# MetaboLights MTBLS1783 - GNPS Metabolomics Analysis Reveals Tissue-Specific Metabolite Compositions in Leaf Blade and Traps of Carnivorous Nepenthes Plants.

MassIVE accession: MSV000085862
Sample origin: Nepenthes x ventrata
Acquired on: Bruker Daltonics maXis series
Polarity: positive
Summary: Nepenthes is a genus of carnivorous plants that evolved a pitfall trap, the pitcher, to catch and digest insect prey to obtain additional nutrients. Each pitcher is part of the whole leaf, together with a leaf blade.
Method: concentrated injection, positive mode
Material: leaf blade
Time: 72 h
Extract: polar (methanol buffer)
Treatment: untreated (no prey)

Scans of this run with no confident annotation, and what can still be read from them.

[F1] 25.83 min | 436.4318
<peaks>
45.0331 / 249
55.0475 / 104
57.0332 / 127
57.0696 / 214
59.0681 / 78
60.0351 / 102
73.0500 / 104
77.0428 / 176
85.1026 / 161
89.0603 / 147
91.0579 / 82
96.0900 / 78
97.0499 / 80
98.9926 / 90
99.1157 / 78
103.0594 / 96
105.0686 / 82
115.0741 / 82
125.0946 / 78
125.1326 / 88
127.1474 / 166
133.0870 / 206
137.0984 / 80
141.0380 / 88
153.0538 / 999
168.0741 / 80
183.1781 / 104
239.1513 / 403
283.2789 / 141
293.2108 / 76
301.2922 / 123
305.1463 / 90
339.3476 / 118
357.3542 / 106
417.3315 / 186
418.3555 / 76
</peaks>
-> Small ions: 127.1474 C9H19+, 125.1326 C9H17+, 97.0499 C3H5N4+, 89.0603 C4H9O2+, 57.0696 C4H9+, 57.0332 C3H5O+, 45.0331 C2H5O+.

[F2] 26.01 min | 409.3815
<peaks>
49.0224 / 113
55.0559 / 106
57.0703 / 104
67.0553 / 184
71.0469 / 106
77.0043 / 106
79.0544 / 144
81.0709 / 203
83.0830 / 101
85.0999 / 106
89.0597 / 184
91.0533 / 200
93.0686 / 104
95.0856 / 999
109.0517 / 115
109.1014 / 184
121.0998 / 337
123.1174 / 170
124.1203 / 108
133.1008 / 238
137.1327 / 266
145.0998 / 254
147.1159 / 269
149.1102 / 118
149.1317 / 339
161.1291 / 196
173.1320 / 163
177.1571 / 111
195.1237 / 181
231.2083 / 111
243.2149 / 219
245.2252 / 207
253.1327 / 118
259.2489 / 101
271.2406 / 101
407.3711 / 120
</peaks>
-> Ion formula C30H49+; adduct and structure open.

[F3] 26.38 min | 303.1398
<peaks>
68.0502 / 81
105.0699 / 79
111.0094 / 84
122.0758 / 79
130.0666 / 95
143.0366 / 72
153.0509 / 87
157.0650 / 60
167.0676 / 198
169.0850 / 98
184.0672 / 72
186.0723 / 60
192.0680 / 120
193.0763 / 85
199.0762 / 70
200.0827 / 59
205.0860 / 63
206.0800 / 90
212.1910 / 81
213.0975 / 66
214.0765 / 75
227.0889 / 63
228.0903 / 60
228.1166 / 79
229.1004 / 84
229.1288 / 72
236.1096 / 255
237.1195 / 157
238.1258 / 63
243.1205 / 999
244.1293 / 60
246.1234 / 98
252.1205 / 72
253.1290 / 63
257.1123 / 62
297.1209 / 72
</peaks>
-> Mass differences fit C2H4O2 to 243.1205. Small ions: 105.0699 C8H9+.

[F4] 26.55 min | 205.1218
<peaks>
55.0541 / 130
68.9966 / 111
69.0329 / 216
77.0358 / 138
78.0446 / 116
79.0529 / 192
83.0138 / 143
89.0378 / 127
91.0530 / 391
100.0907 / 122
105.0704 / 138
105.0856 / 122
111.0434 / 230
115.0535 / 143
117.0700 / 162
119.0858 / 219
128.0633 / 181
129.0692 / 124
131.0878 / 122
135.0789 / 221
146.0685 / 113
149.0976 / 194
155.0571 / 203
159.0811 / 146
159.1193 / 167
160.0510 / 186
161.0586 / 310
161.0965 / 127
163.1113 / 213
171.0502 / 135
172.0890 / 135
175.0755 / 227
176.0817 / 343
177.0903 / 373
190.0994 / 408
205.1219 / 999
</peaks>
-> Ion formula C13H17O2+; adduct and structure open.

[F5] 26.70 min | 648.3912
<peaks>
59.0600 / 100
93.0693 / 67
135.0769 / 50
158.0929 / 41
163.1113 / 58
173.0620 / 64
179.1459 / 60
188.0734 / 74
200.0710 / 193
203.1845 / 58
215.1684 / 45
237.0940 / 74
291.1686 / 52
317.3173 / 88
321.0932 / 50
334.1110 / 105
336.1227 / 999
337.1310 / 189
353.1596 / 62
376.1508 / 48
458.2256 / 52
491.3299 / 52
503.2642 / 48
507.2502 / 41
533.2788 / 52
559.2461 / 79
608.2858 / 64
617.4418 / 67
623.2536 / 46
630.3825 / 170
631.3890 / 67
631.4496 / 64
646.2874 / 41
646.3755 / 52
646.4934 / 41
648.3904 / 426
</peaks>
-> Mass differences fit H2O to 630.3825. Small ions: 93.0693 C7H9+, 59.0600 C2H7N2+.

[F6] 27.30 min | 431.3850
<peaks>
57.0695 / 85 C4H9+
71.0872 / 121
81.0676 / 121
85.1014 / 65 C6H13+
93.0694 / 79 C7H9+
97.1005 / 95 C7H13+
105.0681 / 76
109.0276 / 72 C6H5O2+
122.0855 / 121
135.1170 / 106 C10H15+
136.0893 / 85
137.0576 / 63
139.9514 / 97
147.0914 / 70
149.0961 / 146 C10H13O+
149.1262 / 81
150.0645 / 104
151.0750 / 409 C9H11O2+
164.0832 / 221 C10H12O2+•
165.0560 / 97
165.0908 / 999 C10H13O2+
166.0996 / 115
167.0686 / 88
172.0771 / 70
174.0656 / 65
175.1180 / 76
178.0969 / 65
190.0938 / 67
191.1019 / 153
192.1119 / 88
203.1036 / 65
394.8014 / 94
403.6753 / 76
413.3360 / 67
429.3740 / 86
431.3853 / 216 C29H51O2+ precursor
</peaks>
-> Ion formula probably C29H51O2+.
